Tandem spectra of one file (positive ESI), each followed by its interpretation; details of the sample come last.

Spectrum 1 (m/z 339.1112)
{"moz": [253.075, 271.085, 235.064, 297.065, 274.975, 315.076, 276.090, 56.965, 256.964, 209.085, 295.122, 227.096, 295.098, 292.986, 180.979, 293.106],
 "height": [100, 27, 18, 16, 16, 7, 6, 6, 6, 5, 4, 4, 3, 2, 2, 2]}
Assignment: Mass differences fit C3H6 to 297.065. Formula candidates: C13H23O8S+ (52% of fragment height). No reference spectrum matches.

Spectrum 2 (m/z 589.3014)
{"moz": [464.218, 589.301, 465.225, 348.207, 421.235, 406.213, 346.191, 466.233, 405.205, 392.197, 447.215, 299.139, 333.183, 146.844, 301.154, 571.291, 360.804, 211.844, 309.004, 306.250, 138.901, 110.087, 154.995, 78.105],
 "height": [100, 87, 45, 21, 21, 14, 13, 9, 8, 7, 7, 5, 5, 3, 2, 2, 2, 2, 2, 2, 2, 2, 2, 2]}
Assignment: Main product ions: 464.218 C26H30N3O5+, 406.213 C24H28N3O3+, 348.207 C22H26N3O+. Ion C33H41N4O6+, likely [M+H]+ of C33H40N4O6; structure open. Class: Tetrapyrroles and derivatives. Estimated probability 0.85.
Chance of each structure for C33H40N4O6 [M+H]+: CC=C1C(=CC2=NC(=Cc3[nH]c(CC4NC(=O)C(CC)=C4C)c(C)c3CCC(=O)O)C(CCC(=O)O)=C2C)NC(=O)C1C (in silico) (0.13); none of these (0.87)

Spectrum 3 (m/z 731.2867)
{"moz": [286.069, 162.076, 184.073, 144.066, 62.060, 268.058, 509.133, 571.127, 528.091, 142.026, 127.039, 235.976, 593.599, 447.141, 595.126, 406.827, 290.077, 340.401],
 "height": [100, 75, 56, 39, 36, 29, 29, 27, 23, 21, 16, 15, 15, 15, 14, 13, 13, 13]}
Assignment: Low-mass fragments fit 162.076 C6H12NO4+, 144.066 C6H10NO3+, 127.039 C6H7O3+, 62.060 C2H8NO+. No formula scored well. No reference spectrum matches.
